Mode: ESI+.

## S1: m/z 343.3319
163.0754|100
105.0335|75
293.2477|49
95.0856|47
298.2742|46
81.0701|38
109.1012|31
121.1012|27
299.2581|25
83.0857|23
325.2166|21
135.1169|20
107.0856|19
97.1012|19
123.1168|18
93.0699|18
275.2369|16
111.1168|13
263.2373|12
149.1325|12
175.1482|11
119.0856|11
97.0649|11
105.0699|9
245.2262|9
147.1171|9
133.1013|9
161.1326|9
Precursor loses C2H7N to 298.2742. By mass alone: 109.1012 C8H13+, 95.0856 C7H11+, 81.0701 C6H9+. No formula scored well. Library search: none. It comes off at 633 s.

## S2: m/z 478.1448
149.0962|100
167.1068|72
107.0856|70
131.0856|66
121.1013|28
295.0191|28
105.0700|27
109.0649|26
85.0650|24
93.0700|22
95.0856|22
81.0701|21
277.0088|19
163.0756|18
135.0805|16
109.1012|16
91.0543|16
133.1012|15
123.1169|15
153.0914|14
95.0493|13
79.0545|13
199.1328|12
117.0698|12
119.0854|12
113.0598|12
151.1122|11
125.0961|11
By mass alone: 167.1068 C10H15O2+, 149.0962 C10H13O+, 107.0856 C8H11+. No formula scored well. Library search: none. It comes off at 633 s.

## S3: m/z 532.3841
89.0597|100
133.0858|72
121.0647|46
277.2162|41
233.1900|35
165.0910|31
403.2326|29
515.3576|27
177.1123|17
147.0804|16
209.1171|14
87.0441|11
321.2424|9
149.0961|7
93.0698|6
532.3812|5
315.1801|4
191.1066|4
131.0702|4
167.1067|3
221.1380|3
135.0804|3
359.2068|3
Precursor loses NH3 to 515.3576. Assigned ions: 515.3576 C28H51O8+, 403.2326 C20H35O8+, 277.2162 C18H29O2+, 233.1900 C16H25O+, 165.0910 C10H13O2+, 121.0647 C8H9O+. [M+NH4]+ of C28H50O8, probably CC(C)(C)CC(C)(C)c1ccc(OCCOCCOCCOCCOCCOCCOCCO)cc1. Likely class: Benzene and substituted derivatives. Confidence 0.75. It comes off at 628 s.
Chance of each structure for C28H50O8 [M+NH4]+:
  CC(C)(C)CC(C)(C)c1ccc(OCCOCCOCCOCCOCCOCCOCCO)cc1 (0.75)
  none of these (0.25)

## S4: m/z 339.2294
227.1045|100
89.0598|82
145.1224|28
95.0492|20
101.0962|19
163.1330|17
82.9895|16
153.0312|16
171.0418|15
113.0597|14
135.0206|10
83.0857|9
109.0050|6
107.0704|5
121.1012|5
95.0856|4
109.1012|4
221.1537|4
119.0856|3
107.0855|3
Fragments: 227.1045 C8H20O5P+, 145.1224 C8H17O2+, 95.0492 C6H7O+, 89.0598 C4H9O2+. Best ion formula, uncertain: C16H36O5P+. Likely class: Organooxygen compounds. Confidence 0.88. It comes off at 631 s.

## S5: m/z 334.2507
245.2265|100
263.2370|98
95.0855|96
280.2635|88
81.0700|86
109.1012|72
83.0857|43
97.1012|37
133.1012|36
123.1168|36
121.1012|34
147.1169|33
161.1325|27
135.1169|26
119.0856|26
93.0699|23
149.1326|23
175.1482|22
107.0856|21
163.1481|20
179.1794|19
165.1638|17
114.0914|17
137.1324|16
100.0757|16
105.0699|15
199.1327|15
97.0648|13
By mass alone: 109.1012 C8H13+, 95.0855 C7H11+, 81.0700 C6H9+. Candidate ion formulas, none certain: C17H37NO3P+ 0.14. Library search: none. It comes off at 628 s.

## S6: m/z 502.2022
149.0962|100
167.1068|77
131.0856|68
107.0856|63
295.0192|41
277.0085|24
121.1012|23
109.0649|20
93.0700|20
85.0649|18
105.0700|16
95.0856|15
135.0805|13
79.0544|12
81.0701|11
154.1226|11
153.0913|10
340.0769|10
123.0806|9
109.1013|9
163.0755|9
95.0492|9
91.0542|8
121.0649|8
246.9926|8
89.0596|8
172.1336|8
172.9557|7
By mass alone: 167.1068 C10H15O2+, 149.0962 C10H13O+, 131.0856 C10H11+. Candidate ion formulas, none certain: C33H28NO4+ 0.30. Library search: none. It comes off at 632 s.

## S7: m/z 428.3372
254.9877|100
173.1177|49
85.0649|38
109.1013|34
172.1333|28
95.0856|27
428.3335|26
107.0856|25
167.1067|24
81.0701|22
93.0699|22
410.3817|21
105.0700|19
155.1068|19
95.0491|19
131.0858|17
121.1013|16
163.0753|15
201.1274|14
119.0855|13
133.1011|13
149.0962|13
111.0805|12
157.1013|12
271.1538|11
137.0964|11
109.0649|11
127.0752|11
Ion formula C24H46NO5+; adduct and structure open. A better scan would help confirm this. Confidence 0.96. It comes off at 631 s.

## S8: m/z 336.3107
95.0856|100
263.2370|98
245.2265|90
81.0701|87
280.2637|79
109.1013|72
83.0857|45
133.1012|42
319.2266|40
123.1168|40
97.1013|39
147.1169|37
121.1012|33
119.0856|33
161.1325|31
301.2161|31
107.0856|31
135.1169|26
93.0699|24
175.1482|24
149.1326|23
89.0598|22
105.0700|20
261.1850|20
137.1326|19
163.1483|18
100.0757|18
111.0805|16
Peaks explained: 109.1013 C8H13+, 95.0856 C7H11+, 83.0857 C6H11+, 81.0701 C6H9+. Likely formula C18H38O4 ([M+NH4]+, ion C18H42NO4+). Confidence 0.74. It comes off at 629 s.

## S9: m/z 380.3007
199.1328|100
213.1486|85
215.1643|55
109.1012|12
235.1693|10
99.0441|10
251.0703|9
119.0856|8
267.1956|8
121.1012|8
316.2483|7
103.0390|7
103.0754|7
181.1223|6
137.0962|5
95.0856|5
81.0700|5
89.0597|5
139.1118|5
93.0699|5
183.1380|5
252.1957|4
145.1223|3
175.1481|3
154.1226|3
Fragment formulas: 199.1328 C11H19O3+, 109.1012 C8H13+. Likely formula C19H38O6 ([M+NH4]+, ion C19H42NO6+). It comes off at 632 s.

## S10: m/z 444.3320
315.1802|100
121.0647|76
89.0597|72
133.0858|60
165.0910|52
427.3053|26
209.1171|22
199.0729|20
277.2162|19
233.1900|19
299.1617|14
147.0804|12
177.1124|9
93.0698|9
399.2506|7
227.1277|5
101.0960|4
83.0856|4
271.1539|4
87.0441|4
Precursor loses NH3 to 427.3053. Main product ions: 315.1802 C16H27O6+, 121.0647 C8H9O+. [M+NH4]+ of C24H42O6, probably CC(C)(C)CC(C)(C)c1ccc(OCCOCCOCCOCCOCCO)cc1. Likely class: Benzene and substituted derivatives. Confidence 0.75. It comes off at 629 s.
Chance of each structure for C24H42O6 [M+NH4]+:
  CC(C)(C)CC(C)(C)c1ccc(OCCOCCOCCOCCOCCO)cc1 (0.75)
  none of these (0.25)

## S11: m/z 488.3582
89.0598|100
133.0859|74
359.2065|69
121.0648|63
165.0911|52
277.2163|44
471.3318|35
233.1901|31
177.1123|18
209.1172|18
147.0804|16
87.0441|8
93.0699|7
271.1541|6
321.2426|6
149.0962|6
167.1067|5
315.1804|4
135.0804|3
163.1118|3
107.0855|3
Precursor loses NH3 to 471.3318. Fragments: 359.2065 C18H31O7+, 121.0648 C8H9O+. [M+NH4]+ of C26H46O7, probably CC(C)(C)CC(C)(C)c1ccc(OCCOCCOCCOCCOCCOCCO)cc1. Likely class: Benzene and substituted derivatives. Confidence 0.78. It comes off at 629 s.
Chance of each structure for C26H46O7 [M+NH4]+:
  CC(C)(C)CC(C)(C)c1ccc(OCCOCCOCCOCCOCCOCCO)cc1 (0.78)
  none of these (0.22)

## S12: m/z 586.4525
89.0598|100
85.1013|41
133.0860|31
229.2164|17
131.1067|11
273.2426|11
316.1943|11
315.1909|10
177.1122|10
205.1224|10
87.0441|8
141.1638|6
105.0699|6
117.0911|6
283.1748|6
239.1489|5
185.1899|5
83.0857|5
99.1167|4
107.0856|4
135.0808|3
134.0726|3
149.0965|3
Fragments: 273.2426 C16H33O3+, 229.2164 C14H29O2+, 133.0860 C6H13O3+, 131.1067 C7H15O2+, 89.0598 C4H9O2+, 85.1013 C6H13+. [M+NH4]+ of C29H60O10; a weak lead is CCCCCCCCCCCOCCOCCOCCOCCOCCOCCOCCOCCOCCO or something close to it. Likely class: Organooxygen compounds. Confidence 0.51. It comes off at 634 s.

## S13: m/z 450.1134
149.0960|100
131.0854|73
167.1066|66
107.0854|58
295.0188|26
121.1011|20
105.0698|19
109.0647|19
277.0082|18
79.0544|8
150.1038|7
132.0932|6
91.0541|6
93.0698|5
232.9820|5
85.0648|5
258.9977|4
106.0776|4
By mass alone: 149.0960 C10H13O+, 131.0854 C10H11+, 107.0854 C8H11+. Candidate ion formulas, none certain: C28H17FNO4+ 0.16; C22H25ClNO5S+ 0.15. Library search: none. It comes off at 631 s.

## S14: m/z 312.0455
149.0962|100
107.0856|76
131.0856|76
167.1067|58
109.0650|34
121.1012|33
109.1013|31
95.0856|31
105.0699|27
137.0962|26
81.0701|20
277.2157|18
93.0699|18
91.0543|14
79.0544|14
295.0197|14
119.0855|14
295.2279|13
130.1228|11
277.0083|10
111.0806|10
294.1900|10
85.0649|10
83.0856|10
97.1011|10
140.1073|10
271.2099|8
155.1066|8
Precursor loses NH3 to 295.0197, H2O + NH3 to 277.0083. Candidate ion formulas, none certain: C13H15NO4PS+ 0.73; C14H15ClNO3S+ 0.16. The first would be C13H14NO4PS as [M+H]+. If C13H15NO4PS+: main product ions: 149.0962 C10H13O+, 131.0856 C10H11+, 121.1012 C9H13+, 109.0650 C7H9O+, 107.0856 C8H11+, 95.0856 C7H11+. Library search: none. It comes off at 633 s.

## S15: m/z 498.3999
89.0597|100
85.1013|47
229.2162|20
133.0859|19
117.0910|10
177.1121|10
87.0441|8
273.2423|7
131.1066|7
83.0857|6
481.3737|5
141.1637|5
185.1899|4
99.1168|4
[M+NH4]+ of C25H52O8; a weak lead is CCCCCCCCCCCOCCOCCOCCOCCOCCOCCOCCO or something close to it. Likely class: Organooxygen compounds. Confidence 0.51. It comes off at 635 s.

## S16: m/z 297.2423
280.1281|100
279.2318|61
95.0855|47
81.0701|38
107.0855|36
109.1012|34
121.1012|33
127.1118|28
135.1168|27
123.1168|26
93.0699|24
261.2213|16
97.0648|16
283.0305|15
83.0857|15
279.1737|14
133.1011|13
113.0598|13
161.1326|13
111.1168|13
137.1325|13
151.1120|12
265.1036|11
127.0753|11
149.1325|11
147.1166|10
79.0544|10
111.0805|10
Precursor loses H2O to 279.2318, 2 H2O to 261.2213. Main product ions: 279.2318 C18H31O2+, 107.0855 C8H11+, 95.0855 C7H11+, 81.0701 C6H9+. Ion formula C18H33O3+; adduct and structure open. Confidence 1.00. It comes off at 636 s.

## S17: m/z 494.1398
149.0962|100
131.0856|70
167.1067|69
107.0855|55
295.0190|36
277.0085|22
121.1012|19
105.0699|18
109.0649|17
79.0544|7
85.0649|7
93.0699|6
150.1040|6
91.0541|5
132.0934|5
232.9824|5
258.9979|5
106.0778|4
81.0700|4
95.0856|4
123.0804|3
By mass alone: 167.1067 C10H15O2+, 149.0962 C10H13O+, 131.0856 C10H11+. Candidate ion formulas, none certain: C21H24N3O11+ 0.11. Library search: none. It comes off at 629 s.

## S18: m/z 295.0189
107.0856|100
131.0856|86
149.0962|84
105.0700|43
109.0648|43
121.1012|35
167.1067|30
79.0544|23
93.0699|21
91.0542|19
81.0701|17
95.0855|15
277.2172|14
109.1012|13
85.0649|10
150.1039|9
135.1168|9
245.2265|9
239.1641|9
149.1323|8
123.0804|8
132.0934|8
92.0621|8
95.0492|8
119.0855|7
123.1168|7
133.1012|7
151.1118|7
By mass alone: 93.0699 C7H9+, 91.0542 C7H7+, 79.0544 C6H7+. Possible markers: 91.0542 (benzyl or tropylium). No formula scored well. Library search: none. It comes off at 633 s.

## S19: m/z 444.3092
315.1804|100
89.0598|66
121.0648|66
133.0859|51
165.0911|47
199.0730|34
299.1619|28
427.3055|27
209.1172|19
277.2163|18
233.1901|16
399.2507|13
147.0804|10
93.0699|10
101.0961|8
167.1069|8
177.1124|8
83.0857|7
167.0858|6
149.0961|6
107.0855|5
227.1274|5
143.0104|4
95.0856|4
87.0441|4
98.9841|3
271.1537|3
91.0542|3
Precursor loses C2H7N to 399.2507. Best ion formula, uncertain: C20H47NO7P+. A better scan would help confirm this. Confidence 0.83. It comes off at 631 s.

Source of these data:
Source given for the study: environmental samples
Instrument: Q Exactive
Preparation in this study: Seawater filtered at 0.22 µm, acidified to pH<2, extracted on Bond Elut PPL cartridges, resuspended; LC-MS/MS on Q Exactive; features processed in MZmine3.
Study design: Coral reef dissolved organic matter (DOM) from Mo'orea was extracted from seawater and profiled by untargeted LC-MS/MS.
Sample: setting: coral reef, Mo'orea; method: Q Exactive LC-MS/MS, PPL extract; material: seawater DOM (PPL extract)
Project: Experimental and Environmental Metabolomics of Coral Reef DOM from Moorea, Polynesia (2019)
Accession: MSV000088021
